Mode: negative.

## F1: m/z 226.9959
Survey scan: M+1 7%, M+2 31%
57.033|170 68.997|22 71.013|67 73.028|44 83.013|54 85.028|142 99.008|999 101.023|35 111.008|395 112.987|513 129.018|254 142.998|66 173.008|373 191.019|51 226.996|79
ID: C6H8ClO7-; most likely C6H9ClO7 as [M-H]-. No structure assigned. (p = 0.81). RT = 8.8 min Collision energy 30.
Possible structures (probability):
  O=C1OC(C(O)CO)C2(O)OC12O as [M+Cl]-, p=8%
  5-[(1S)-1,2-dihydroxyethyl]-4-hydroperoxyoxolane-2,3-dione, O=C1OC(C(O)CO)C(OO)C1=O as [M+Cl]-, p=7%
  5-[(1S)-1,2-dihydroxyethyl]-3,3-dihydroxyoxolane-2,4-dione, O=C1OC(C(O)CO)C(=O)C1(O)O as [M+Cl]-, p=6%
  O=C(O)C(O)C(O)C(Cl)C(O)C(=O)O as [M-H]- (in silico), p=4%
  none of these, p=75%
Annotated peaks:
  57.033: C3H5O-
  71.013: C3H3O2-
  73.028: C3H5O2-
  83.013: C4H3O2-
  85.028: C4H5O2-
  99.008: C4H3O3-
  111.008: C5H3O3-
  112.987: C4HO4-
  129.018: C5H5O4- loss of CH3ClO3
  142.998: C5H3O5- loss of CH5ClO2
  173.008: C6H5O6- loss of H3ClO
  191.019: C6H7O7- loss of HCl
  226.996: precursor

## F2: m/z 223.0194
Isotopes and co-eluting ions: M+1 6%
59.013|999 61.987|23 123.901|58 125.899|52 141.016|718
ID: Probably not a sample metabolite as such: salt cluster ion, C6H9O6Na2-. (p = 0.97). RT = 8.8 min Collision energy 30.

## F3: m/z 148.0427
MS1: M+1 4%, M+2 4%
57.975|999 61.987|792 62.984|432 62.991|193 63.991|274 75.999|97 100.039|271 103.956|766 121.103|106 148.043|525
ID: Mass differences fit CH4S to 100.039. RT = 8.8 min Collision energy 30.

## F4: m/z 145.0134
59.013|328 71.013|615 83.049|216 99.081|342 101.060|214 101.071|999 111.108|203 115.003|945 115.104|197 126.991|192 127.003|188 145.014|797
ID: The ion is C5H5O5-. The spectrum may be mixed. RT = 8.8 min Collision energy 30.

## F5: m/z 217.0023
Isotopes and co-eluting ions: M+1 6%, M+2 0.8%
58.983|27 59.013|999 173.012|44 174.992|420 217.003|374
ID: Formula candidates: C4H11O6P2-, score 0.26. Mass differences fit C2H2O to 174.992. RT = 8.8 min Collision energy 30.

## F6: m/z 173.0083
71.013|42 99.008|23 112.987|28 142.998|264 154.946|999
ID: Ion formula probably C6H5O6-. Another ion of the same compound would help confirm this. Much of the strong signal is not assigned to this ion. The spectrum may be mixed. RT = 8.8 min Collision energy 30.

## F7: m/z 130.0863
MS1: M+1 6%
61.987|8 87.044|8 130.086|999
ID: Ion formula probably C6H12NO2-. This scan alone may not settle the call. (p = 0.88). RT = 8.8 min Collision energy 30.
Annotated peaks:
  87.044: C4H7O2- loss of C2H5N
  130.086: precursor

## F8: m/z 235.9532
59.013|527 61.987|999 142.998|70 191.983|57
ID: Reads as inorganic or metal-containing ion. (p = 0.80) The spectrum may be mixed. RT = 8.8 min Collision energy 30.

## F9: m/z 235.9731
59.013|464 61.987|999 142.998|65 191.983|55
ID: Probably not a sample metabolite as such: salt cluster ion, C4H8NO6PK-. (p = 0.97) The spectrum may be mixed. RT = 8.8 min Collision energy 30.

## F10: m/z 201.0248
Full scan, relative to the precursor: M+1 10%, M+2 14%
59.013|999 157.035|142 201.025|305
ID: Mass differences fit CO2 to 157.035. RT = 8.8 min Collision energy 30.

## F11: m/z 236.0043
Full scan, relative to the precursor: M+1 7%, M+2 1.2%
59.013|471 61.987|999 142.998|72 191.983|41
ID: Formula candidates: C6H6NO9-, score 0.73; C7H10NO4S2-, score 0.27. Under C6H6NO9-: assigned ions: 142.998 C5H3O5-, 59.013 C2H3O2-. RT = 8.8 min Collision energy 30.

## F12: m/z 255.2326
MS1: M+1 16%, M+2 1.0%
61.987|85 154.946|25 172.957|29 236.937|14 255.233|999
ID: Ion formula probably C16H31O2-. RT = 8.8 min Collision energy 30.

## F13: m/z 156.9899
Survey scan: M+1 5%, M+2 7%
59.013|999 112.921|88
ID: Mass differences fit H3PO4 to 59.013. RT = 8.8 min Collision energy 30.

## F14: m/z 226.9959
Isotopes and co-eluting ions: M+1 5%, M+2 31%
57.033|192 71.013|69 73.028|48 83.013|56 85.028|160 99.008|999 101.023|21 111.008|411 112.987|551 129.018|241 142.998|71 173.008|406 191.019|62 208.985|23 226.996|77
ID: C6H8ClO7-; most likely C6H9ClO7 as [M-H]-. No structure assigned. (p = 0.81). RT = 8.8 min Collision energy 30.
Possible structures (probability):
  O=C1OC(C(O)CO)C2(O)OC12O as [M+Cl]-, p=8%
  5-[(1S)-1,2-dihydroxyethyl]-4-hydroperoxyoxolane-2,3-dione, O=C1OC(C(O)CO)C(OO)C1=O as [M+Cl]-, p=7%
  5-[(1S)-1,2-dihydroxyethyl]-3,3-dihydroxyoxolane-2,4-dione, O=C1OC(C(O)CO)C(=O)C1(O)O as [M+Cl]-, p=6%
  O=C(O)C(O)C(O)C(Cl)C(O)C(=O)O as [M-H]- (in silico), p=4%
  none of these, p=75%
Annotated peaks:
  57.033: C3H5O-
  71.013: C3H3O2-
  73.028: C3H5O2-
  83.013: C4H3O2-
  85.028: C4H5O2-
  99.008: C4H3O3-
  111.008: C5H3O3-
  112.987: C4HO4-
  129.018: C5H5O4- loss of CH3ClO3
  142.998: C5H3O5- loss of CH5ClO2
  173.008: C6H5O6- loss of H3ClO
  191.019: C6H7O7- loss of HCl
  226.996: precursor

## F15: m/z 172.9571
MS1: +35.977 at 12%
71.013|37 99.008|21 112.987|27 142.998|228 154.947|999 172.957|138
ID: Reads as inorganic or metal-containing ion. (p = 0.80). RT = 8.8 min Collision energy 30.

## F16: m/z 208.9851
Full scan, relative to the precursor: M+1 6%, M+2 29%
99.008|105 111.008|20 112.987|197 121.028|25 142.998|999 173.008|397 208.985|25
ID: [M+Cl]- of C6H6O6, probably Dehydroascorbic acid, O=C1OC(C(O)CO)C(=O)C1=O. (p = 0.80). RT = 8.8 min Collision energy 30.
Possible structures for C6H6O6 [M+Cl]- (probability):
  Dehydroascorbic acid, O=C1OC(C(O)CO)C(=O)C1=O, p=80%
  none of these, p=20%
Annotated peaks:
  99.008: C4H3O3-
  112.987: C4HO4- (piece *C1OC(=O)C(=O)C1=O)
  142.998: C5H3O5- (piece *C(O)C1OC(=O)C(=O)C1=O)
  173.008: C6H5O6- loss of HCl
  208.985: precursor

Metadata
Species: Mus musculus
Mass spectrometer: Thermo Q Exactive HF-X Orbitrap
Run details: material: Liver; treatment: fed (control); genotype: wild type; extract: acetonitrile/methanol/water 4/4/2; method: HILIC negative mode; chromatography: HILIC; Merck ZIC-HILIC (2.1x100 mm, 3.5 μm)
Data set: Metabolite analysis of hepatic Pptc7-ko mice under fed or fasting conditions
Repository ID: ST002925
